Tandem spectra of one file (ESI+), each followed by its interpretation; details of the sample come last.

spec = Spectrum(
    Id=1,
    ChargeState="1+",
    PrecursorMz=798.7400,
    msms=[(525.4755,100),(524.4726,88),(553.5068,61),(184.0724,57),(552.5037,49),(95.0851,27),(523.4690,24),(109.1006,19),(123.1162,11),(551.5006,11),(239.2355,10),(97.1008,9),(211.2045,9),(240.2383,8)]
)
Small ions: 123.1162 C9H15+, 109.1006 C8H13+, 97.1008 C7H13+, 95.0851 C7H11+. tR 4078 s.

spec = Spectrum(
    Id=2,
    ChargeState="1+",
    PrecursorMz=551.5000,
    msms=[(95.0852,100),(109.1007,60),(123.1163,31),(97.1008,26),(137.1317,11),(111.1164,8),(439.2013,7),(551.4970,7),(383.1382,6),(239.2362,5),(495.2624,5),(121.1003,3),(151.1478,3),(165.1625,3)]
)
The ion is C35H67O4+. tR 4079 s.
Assigned peaks: 95.0852 = C7H11+ | 97.1008 = C7H13+ | 109.1007 = C8H13+ | 111.1164 = C8H15+ | 123.1163 = C9H15+ | 137.1317 = C10H17+ | 239.2362 = C16H31O+ | 551.4970 = C35H67O4+ (precursor)

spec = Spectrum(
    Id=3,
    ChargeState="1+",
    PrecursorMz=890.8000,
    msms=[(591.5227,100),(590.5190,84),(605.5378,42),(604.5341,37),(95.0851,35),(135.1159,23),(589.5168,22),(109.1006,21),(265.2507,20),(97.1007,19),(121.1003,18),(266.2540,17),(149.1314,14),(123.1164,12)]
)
Best ion formula, uncertain: C56H106NO6+. The selected precursor is its M+2 isotope peak. tR 4098 s.

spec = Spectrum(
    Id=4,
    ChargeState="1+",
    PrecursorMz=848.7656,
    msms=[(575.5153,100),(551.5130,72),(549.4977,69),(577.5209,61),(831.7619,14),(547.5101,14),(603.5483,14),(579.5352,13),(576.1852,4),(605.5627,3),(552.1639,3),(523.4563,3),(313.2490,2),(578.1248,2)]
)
Best ion formula, uncertain: C53H102NO6+. This scan alone may not settle the call. tR 4103 s.

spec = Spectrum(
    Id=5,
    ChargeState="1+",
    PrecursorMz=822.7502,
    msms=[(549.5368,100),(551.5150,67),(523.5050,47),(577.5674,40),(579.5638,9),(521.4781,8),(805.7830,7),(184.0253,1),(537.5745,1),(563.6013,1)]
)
The ion is C51H100NO6+. This scan alone may not settle the call. tR 4109 s.

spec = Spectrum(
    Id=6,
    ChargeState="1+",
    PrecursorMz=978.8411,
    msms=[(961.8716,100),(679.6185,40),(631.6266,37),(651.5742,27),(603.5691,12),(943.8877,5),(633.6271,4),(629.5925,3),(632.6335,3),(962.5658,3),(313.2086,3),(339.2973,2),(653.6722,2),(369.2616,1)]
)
Best ion formula, uncertain: C63H112NO6+. This scan alone may not settle the call. tR 4112 s.

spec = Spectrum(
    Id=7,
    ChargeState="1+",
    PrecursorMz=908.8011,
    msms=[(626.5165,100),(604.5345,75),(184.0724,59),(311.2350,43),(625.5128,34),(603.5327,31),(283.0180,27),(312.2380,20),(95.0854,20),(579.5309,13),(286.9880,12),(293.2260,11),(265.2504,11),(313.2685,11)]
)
Small ions: 95.0854 C7H11+. tR 4114 s.

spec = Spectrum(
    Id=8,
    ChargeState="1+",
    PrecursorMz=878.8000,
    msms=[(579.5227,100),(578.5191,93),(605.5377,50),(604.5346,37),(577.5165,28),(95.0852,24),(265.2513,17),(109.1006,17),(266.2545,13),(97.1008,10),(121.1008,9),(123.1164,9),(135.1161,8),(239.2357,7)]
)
Best ion formula, uncertain: C55H106NO6+. The selected precursor is its M+2 isotope peak. tR 4123 s.

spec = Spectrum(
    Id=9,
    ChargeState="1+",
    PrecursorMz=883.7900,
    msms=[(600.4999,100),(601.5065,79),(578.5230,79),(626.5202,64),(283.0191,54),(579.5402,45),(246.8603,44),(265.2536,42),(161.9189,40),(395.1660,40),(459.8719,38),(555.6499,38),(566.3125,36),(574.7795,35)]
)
Best ion formula, uncertain: C57H104NO5+. The selected precursor is its M+1 isotope peak. tR 4152 s.

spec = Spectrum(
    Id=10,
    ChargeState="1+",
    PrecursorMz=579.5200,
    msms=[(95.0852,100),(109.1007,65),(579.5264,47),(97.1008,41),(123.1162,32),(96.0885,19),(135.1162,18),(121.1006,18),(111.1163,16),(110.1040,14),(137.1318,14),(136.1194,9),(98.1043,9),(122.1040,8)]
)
Small ions: 137.1318 C10H17+, 135.1162 C10H15+, 123.1162 C9H15+, 121.1006 C9H13+, 111.1163 C8H15+, 109.1007 C8H13+, 97.1008 C7H13+, 95.0852 C7H11+. tR 4156 s.

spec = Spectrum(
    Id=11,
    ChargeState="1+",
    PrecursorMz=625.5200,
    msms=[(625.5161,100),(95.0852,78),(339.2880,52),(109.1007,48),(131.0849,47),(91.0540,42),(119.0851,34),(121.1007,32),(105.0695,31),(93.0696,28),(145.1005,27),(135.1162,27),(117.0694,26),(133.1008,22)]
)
Small ions: 145.1005 C11H13+, 135.1162 C10H15+, 133.1008 C10H13+, 131.0849 C10H11+, 121.1007 C9H13+, 119.0851 C9H11+, 117.0694 C9H9+, 109.1007 C8H13+, 105.0695 C8H9+, 95.0852 C7H11+, 93.0696 C7H9+, 91.0540 C7H7+. tR 4158 s.

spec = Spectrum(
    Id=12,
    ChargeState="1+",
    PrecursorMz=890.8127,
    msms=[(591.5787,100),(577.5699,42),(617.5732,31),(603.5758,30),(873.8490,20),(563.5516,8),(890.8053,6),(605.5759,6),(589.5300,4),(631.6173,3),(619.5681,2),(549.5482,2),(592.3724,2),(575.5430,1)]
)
Best ion formula, uncertain: C56H108NO6+. tR 4162 s.

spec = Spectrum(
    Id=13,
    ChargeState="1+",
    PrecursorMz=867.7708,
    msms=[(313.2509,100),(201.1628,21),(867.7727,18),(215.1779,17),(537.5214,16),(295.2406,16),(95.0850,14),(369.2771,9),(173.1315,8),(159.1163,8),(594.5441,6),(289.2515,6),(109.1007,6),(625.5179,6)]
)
Best ion formula, uncertain: C57H103O5+. This scan alone may not settle the call. tR 4186 s.
Assigned peaks: 95.0850 = C7H11+ | 109.1007 = C8H13+ | 159.1163 = C12H15+ | 173.1315 = C13H17+ | 201.1628 = C15H21+ | 215.1779 = C16H23+ | 289.2515 = C20H33O+ | 295.2406 = C22H31+ | 313.2509 = C22H33O+ | 369.2771 = C25H37O2+ | 537.5214 = C35H69O3+ | 625.5179 = C41H69O4+ | 867.7727 = C57H103O5+ (precursor)

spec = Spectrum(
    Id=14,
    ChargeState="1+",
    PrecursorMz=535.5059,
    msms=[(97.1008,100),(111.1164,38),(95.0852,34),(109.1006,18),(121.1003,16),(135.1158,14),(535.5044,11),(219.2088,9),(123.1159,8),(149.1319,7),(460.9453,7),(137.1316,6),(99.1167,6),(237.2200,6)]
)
Best ion formula, uncertain: C35H67O3+. tR 4200 s.
Assigned peaks: 95.0852 = C7H11+ | 97.1008 = C7H13+ | 99.1167 = C7H15+ | 109.1006 = C8H13+ | 111.1164 = C8H15+ | 121.1003 = C9H13+ | 123.1159 = C9H15+ | 135.1158 = C10H15+ | 137.1316 = C10H17+ | 149.1319 = C11H17+ | 219.2088 = C16H27+ | 237.2200 = C16H29O+ | 535.5044 = C35H67O3+ (precursor)

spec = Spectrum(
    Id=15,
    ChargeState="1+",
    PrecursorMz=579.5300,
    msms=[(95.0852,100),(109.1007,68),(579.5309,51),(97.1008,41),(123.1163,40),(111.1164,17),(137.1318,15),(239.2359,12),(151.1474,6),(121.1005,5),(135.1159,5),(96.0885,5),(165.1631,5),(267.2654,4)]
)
Best ion formula, uncertain: C37H71O4+. tR 4225 s.
Assigned peaks: 95.0852 = C7H11+ | 97.1008 = C7H13+ | 109.1007 = C8H13+ | 111.1164 = C8H15+ | 121.1005 = C9H13+ | 123.1163 = C9H15+ | 135.1159 = C10H15+ | 137.1318 = C10H17+ | 151.1474 = C11H19+ | 165.1631 = C12H21+ | 239.2359 = C16H31O+ | 579.5309 = C37H71O4+ (precursor)

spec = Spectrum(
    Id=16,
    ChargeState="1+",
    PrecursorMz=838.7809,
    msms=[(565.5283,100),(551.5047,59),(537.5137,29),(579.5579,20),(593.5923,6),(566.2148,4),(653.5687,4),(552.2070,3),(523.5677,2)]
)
The ion is C52H104NO6+. tR 4234 s.

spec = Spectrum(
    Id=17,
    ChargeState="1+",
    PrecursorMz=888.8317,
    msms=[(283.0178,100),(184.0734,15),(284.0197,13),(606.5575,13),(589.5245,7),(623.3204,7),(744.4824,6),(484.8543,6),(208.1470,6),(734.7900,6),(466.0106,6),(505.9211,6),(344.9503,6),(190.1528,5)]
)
Best ion formula, uncertain: C57H110NO5+. This scan alone may not settle the call. Some main peaks are unassigned, so the spectrum may be mixed. tR 4260 s.

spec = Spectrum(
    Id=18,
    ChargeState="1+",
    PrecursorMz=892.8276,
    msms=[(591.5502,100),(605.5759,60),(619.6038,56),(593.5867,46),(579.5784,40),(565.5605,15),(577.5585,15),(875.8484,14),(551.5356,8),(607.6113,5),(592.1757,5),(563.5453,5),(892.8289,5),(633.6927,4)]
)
The ion is C56H110NO6+. tR 4263 s.

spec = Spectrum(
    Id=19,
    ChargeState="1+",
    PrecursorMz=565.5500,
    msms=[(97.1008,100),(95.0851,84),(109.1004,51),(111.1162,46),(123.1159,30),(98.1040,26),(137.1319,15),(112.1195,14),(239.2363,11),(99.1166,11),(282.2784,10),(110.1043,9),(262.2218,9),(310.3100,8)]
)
Ranked ion formulas (unconfirmed): C37H73O3+ (score 0.17, explains 57%). Small ions: 137.1319 C10H17+, 123.1159 C9H15+, 111.1162 C8H15+, 109.1004 C8H13+, 99.1166 C7H15+, 97.1008 C7H13+, 95.0851 C7H11+. tR 4269 s.

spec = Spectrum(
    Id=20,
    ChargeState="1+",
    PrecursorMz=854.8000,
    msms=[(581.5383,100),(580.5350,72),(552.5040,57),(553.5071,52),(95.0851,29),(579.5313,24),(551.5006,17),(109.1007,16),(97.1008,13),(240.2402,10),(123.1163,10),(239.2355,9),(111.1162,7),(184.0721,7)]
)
Small ions: 123.1163 C9H15+, 111.1162 C8H15+, 109.1007 C8H13+, 97.1008 C7H13+, 95.0851 C7H11+. tR 4273 s.

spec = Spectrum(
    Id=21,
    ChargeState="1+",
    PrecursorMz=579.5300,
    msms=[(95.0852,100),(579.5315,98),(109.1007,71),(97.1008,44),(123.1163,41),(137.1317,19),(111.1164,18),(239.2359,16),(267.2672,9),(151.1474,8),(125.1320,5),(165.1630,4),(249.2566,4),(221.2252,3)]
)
Best ion formula, uncertain: C37H71O4+. tR 4288 s.
Assigned peaks: 95.0852 = C7H11+ | 97.1008 = C7H13+ | 109.1007 = C8H13+ | 111.1164 = C8H15+ | 123.1163 = C9H15+ | 125.1320 = C9H17+ | 137.1317 = C10H17+ | 151.1474 = C11H19+ | 165.1630 = C12H21+ | 239.2359 = C16H31O+ | 249.2566 = C18H33+ | 267.2672 = C18H35O+ | 579.5315 = C37H71O4+ (precursor)

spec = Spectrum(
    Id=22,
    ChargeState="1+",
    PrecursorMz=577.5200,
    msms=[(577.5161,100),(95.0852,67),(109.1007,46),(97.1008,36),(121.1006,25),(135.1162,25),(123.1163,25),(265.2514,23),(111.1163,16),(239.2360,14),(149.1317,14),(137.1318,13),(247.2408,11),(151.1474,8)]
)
Small ions: 151.1474 C11H19+, 149.1317 C11H17+, 137.1318 C10H17+, 135.1162 C10H15+, 123.1163 C9H15+, 121.1006 C9H13+, 111.1163 C8H15+, 109.1007 C8H13+, 97.1008 C7H13+, 95.0852 C7H11+. tR 4317 s.

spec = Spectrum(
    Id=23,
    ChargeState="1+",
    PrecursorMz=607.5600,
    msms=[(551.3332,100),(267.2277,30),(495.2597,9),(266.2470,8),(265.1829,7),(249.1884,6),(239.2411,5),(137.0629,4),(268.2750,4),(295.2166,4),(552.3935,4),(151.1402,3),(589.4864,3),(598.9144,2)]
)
The ion is C39H75O4+. This scan alone may not settle the call. tR 4322 s.

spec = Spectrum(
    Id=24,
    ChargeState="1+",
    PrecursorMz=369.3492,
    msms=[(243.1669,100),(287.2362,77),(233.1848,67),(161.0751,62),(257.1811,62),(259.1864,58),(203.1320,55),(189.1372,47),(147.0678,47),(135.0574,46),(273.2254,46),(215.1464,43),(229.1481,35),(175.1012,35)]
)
The ion is C27H45+. This scan alone may not settle the call. Some main peaks are unassigned, so the spectrum may be mixed. tR 4327 s.

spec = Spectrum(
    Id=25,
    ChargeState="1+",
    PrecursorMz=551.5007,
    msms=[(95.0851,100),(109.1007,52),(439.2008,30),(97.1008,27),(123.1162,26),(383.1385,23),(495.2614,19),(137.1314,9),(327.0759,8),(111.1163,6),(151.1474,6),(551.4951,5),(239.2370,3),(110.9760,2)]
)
The ion is C35H67O4+. Likely class: Glycerolipids. tR 4408 s.
Assigned peaks: 95.0851 = C7H11+ | 97.1008 = C7H13+ | 109.1007 = C8H13+ | 111.1163 = C8H15+ | 123.1162 = C9H15+ | 137.1314 = C10H17+ | 151.1474 = C11H19+ | 551.4951 = C35H67O4+ (precursor)

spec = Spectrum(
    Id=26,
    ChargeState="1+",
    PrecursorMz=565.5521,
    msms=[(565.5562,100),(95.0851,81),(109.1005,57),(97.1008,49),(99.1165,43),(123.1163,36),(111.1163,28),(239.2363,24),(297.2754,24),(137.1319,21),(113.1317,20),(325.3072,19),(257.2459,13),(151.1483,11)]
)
Ranked ion formulas (unconfirmed): C37H73O3+ (score 0.78, explains 76%). If right, neutral C37H72O3, [M+H]+. Under C37H73O3+: fragment formulas: 325.3072 C21H41O2+, 257.2459 C16H33O2+, 239.2363 C16H31O+, 151.1483 C11H19+, 137.1319 C10H17+, 123.1163 C9H15+, 113.1317 C8H17+, 111.1163 C8H15+, 109.1005 C8H13+, 99.1165 C7H15+, 97.1008 C7H13+, 95.0851 C7H11+. tR 4415 s.

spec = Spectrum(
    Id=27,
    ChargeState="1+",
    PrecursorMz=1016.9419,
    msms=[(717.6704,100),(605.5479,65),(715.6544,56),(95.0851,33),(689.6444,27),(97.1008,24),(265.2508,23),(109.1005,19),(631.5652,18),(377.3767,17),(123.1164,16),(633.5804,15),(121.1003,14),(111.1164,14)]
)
Best ion formula, uncertain: C65H124NO6+. The selected precursor is its M+2 isotope peak. tR 4473 s.

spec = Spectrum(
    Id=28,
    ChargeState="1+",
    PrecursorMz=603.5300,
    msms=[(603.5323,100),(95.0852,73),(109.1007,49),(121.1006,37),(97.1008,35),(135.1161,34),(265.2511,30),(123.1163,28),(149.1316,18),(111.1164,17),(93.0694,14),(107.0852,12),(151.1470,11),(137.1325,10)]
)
C39H71O4+; most likely C39H72O5 as [M+H-H2O]+. No structure assigned. tR 4837 s.
Assigned peaks: 93.0694 = C7H9+ | 95.0852 = C7H11+ | 97.1008 = C7H13+ | 107.0852 = C8H11+ | 109.1007 = C8H13+ | 111.1164 = C8H15+ | 121.1006 = C9H13+ | 123.1163 = C9H15+ | 135.1161 = C10H15+ | 137.1325 = C10H17+ | 149.1316 = C11H17+ | 151.1470 = C11H19+ | 265.2511 = C18H33O+ | 603.5323 = C39H71O4+ (precursor)

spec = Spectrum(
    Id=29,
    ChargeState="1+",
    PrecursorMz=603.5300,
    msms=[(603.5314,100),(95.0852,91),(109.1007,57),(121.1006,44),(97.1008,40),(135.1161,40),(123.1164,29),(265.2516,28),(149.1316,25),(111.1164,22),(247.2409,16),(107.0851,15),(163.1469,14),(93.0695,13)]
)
C39H71O4+; most likely C39H72O5 as [M+H-H2O]+. No structure assigned. Likely class: Glycerolipids. tR 4966 s.
Assigned peaks: 93.0695 = C7H9+ | 95.0852 = C7H11+ | 97.1008 = C7H13+ | 107.0851 = C8H11+ | 109.1007 = C8H13+ | 111.1164 = C8H15+ | 121.1006 = C9H13+ | 123.1164 = C9H15+ | 135.1161 = C10H15+ | 149.1316 = C11H17+ | 163.1469 = C12H19+ | 247.2409 = C18H31+ | 265.2516 = C18H33O+ | 603.5314 = C39H71O4+ (precursor)

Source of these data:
Sample origin: Homo sapiens
Mass spectrometer: LTQ Orbitrap Velos
Preparation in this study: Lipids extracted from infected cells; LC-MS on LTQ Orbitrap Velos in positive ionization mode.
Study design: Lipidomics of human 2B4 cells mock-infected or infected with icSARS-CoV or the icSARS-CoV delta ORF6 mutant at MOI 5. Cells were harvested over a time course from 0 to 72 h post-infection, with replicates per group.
Material: cells
Treatment: icSARS-CoV infection
Method: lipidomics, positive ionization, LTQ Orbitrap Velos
Dose: MOI 5
Time: 0 h post-infection
Strain: 2B4
Dataset: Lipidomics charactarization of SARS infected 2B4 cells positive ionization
